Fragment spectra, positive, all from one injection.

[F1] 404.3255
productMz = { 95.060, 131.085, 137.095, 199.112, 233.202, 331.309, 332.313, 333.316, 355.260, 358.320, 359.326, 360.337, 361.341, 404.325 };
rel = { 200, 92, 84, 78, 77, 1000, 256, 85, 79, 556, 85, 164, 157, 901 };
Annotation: C24H42N3O2+; most likely C24H41N3O2 as [M+H]+. No structure assigned. This scan alone may not settle the call. It comes off at 7.6 min.
Peak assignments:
  95.060 = C5H7N2+
  131.085 = C10H11+
  137.095 = C9H13O+
  199.112 = C14H15O+
  233.202 = C15H25N2+
  331.309 = C22H39N2+ (loss of C2H3NO2)
  358.320 = C23H40N3+ (loss of CH2O2)
  360.337 = C23H42N3+ (loss of CO2)
  404.325 = C24H42N3O2+ precursor
Possible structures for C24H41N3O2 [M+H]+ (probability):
  CCCCCCCCC=CCCCCCCCC1NC(C(=O)O)Cc2[nH]cnc21 (in silico) (18%)
  not listed (82%)

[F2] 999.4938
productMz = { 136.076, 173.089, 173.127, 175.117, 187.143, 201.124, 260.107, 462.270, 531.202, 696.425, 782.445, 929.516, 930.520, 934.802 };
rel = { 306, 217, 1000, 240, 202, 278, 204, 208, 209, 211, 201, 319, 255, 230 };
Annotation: Small ions: 136.076 C8H10NO+. It comes off at 5.5 min.

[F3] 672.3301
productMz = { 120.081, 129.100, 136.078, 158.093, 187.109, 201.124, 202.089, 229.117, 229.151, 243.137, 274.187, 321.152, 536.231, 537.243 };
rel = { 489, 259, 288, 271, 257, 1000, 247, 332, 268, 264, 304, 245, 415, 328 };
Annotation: Small ions: 120.081 C8H10N+. It comes off at 5.2 min.

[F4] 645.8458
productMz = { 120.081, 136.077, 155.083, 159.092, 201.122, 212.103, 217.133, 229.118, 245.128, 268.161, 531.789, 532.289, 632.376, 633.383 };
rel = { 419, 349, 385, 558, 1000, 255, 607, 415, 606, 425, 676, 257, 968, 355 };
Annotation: Small ions: 136.077 C8H10NO+, 120.081 C8H10N+. It comes off at 5.5 min.

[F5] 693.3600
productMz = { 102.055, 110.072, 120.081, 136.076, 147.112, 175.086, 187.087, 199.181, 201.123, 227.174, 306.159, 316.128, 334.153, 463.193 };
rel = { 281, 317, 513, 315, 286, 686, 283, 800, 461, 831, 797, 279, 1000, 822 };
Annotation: Small ions: 147.112 C6H15N2O2+, 136.076 C8H10NO+, 120.081 C8H10N+, 102.055 C4H8NO2+. It comes off at 5.3 min.

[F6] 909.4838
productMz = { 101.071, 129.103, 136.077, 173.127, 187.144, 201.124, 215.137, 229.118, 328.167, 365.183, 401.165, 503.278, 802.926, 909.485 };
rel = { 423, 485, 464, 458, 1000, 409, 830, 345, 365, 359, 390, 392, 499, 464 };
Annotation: Small ions: 101.071 C4H9N2O+. It comes off at 5.4 min.

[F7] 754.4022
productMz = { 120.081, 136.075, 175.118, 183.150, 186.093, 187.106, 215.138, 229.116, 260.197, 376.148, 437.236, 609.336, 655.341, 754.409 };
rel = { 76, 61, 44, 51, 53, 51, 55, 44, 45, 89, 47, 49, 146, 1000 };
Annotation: Small ions: 120.081 C8H10N+. It comes off at 4.9 min.

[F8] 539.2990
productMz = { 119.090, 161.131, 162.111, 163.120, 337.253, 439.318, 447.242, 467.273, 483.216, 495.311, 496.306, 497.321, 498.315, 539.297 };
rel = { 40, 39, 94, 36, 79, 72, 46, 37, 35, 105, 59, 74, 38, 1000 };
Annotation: Best ion formula, uncertain: C30H44NaO7+. This scan alone may not settle the call. It comes off at 6.9 min.

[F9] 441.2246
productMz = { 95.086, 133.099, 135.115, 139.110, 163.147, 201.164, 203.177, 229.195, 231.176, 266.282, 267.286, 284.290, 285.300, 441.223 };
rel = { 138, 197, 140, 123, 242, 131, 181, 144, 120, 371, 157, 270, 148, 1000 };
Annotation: Small ions: 95.086 C7H11+. It comes off at 9.3 min.

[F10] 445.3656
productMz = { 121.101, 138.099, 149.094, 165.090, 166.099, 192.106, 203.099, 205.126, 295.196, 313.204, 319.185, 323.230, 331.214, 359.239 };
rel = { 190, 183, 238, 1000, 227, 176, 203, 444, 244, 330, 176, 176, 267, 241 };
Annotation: Best ion formula, uncertain: C29H49O3+. Much of the strong signal is not assigned to this ion. It comes off at 11.4 min.

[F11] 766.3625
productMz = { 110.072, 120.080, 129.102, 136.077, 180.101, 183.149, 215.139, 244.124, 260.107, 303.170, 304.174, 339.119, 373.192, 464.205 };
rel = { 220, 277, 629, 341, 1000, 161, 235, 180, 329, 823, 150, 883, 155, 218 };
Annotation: Small ions: 136.077 C8H10NO+, 120.080 C8H10N+. It comes off at 5.5 min.

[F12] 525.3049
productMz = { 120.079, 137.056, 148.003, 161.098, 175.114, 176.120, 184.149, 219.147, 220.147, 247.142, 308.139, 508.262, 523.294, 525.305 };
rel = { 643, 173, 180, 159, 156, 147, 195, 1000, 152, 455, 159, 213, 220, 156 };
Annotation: No annotation. It comes off at 5.4 min.

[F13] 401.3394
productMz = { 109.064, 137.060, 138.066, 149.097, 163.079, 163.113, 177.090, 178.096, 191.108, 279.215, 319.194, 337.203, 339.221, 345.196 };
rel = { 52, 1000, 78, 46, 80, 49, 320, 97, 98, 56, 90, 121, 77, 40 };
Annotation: Best ion formula, uncertain: C27H45O2+. This scan alone may not settle the call. It comes off at 11.4 min.
Peak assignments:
  109.064 = C7H9O+
  137.060 = C8H9O2+
  149.097 = C10H13O+
  177.090 = C11H13O2+
Possible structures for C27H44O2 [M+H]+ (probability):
  CC(C)=CCCC(C)CCCC(C)CCCC1(C)CCc2cc(O)cc(C)c2O1 (7%)
  CC(=CCCC(C)CCCC1(C)CCc2cc(O)cc(C)c2O1)CCCC(C)C (3%)
  not listed (90%)

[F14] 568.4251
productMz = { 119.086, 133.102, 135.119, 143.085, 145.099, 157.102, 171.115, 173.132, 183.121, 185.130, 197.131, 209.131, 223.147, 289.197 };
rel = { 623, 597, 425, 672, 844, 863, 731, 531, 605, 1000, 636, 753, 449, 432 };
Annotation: Small ions: 173.132 C13H17+, 157.102 C12H13+, 133.102 C10H13+, 119.086 C9H11+. It comes off at 12.3 min.

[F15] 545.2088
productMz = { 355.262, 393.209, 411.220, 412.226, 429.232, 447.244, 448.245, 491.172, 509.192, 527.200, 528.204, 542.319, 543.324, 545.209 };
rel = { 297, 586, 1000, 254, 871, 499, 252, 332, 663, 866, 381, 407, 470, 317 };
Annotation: Precursor loses H2O to 527.200. Ranked ion formulas (unconfirmed): C23H37N4O7S2+ (score 0.10, explains 78%). It comes off at 6.0 min.

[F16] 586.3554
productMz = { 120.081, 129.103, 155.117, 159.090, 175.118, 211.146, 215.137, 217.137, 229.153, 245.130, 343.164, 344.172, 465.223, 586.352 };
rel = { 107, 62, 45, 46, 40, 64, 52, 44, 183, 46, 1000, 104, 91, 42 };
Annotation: Small ions: 129.103 C6H13N2O+, 120.081 C8H10N+. It comes off at 5.3 min.

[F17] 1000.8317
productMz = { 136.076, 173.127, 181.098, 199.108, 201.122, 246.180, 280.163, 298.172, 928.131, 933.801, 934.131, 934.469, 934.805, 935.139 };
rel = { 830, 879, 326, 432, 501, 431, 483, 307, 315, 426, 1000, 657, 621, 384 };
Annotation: Best ion formula, uncertain: C65H110NO6+. Much of the strong signal is not assigned to this ion. It comes off at 5.4 min.

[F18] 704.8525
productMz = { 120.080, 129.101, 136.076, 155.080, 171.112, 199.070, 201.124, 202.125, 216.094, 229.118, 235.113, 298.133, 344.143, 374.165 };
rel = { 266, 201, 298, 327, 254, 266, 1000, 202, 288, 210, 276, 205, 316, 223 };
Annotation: Small ions: 120.080 C8H10N+. It comes off at 4.9 min.

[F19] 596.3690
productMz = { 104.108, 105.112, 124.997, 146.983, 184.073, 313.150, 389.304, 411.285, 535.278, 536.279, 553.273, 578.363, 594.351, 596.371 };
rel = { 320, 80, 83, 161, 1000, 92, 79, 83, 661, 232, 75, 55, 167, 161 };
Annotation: C32H55NO7P+; most likely C32H54NO7P as [M+H]+. No structure assigned. It comes off at 9.1 min.
Peak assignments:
  104.108 = C5H14NO+
  146.983 = C4H4O4P+
  184.073 = C5H15NO4P+
  389.304 = C25H41O3+
  411.285 = C20H44O6P+
  578.363 = C32H53NO6P+ (loss of H2O)
  596.371 = C32H55NO7P+ precursor

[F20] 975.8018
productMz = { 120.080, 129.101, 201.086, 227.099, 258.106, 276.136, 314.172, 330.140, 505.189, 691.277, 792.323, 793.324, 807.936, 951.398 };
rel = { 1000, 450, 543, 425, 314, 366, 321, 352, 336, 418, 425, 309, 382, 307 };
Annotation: Small ions: 120.080 C8H10N+. It comes off at 5.9 min.

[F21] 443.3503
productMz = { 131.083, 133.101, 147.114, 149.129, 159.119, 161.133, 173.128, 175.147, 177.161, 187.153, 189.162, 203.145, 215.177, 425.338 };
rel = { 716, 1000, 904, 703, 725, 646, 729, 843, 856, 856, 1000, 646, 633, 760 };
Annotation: The ion is C29H47O3+. Much of the strong signal is not assigned to this ion. It comes off at 7.8 min.

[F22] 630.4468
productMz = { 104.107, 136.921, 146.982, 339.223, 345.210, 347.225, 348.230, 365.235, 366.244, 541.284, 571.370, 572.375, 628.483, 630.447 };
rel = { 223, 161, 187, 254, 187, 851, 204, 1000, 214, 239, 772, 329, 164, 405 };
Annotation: Best ion formula, uncertain: C32H66NNaO7P+. It comes off at 11.7 min.

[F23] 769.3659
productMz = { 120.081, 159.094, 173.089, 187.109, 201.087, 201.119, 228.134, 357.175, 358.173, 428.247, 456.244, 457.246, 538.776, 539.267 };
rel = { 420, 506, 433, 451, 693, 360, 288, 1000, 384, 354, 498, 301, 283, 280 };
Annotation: Small ions: 120.081 C8H10N+. It comes off at 5.0 min.

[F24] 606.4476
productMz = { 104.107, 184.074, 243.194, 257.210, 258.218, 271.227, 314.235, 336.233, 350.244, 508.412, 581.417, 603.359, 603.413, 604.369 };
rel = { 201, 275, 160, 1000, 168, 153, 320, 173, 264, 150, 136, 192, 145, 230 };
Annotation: Best ion formula, uncertain: C32H65NO7P+. It comes off at 12.4 min.
Peak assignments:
  104.107 = C5H14NO+
  184.074 = C5H15NO4P+
  243.194 = C14H27O3+
  257.210 = C15H29O3+
  271.227 = C16H31O3+
  350.244 = C17H37NO4P+
  508.412 = C27H59NO5P+ (loss of C5H6O2)

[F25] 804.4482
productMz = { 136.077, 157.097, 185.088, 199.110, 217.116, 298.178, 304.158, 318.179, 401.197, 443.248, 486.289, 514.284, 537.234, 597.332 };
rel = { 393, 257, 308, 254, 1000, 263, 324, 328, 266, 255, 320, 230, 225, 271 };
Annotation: No annotation. It comes off at 5.2 min.

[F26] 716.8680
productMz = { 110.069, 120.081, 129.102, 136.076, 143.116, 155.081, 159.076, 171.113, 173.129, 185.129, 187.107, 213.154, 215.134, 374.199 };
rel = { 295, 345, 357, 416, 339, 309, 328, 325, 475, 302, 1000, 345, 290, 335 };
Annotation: Small ions: 159.076 C6H11N2O3+, 120.081 C8H10N+. It comes off at 5.3 min.

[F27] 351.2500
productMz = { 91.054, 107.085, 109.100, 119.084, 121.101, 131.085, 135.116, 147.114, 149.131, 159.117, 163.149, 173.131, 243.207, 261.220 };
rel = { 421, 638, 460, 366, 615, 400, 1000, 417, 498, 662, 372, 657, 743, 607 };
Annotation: Tentatively the lipid FA 18:3 ester of lactic acid (C21H34O4, [M+H]+). It comes off at 9.7 min.
Peak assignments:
  91.054 = C7H7+
  107.085 = C8H11+
  109.100 = C8H13+
  119.084 = C9H11+
  121.101 = C9H13+
  131.085 = C10H11+
  135.116 = C10H15+
  149.131 = C11H17+
  159.117 = C12H15+
  163.149 = C12H19+
  173.131 = C13H17+
  261.220 = C18H29O+ (loss of C3H6O3)

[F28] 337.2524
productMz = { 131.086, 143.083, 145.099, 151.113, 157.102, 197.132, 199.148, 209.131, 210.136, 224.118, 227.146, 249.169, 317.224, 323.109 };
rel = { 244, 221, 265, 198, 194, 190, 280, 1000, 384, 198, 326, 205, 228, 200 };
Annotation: Best ion formula, uncertain: C24H33O+. Much of the strong signal is not assigned to this ion. It comes off at 6.3 min.

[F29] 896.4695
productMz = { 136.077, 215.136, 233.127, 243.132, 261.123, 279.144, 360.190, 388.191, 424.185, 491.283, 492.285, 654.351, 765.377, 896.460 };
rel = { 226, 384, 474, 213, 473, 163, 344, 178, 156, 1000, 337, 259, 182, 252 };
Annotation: Small ions: 136.077 C8H10NO+. It comes off at 5.0 min.

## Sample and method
Source: Mus musculus
Acquired on: maXis
Study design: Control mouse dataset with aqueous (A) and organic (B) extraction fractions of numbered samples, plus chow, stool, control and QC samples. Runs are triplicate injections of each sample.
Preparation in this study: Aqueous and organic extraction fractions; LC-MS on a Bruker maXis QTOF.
Run details: extract: aqueous
Title: Mouse dataset
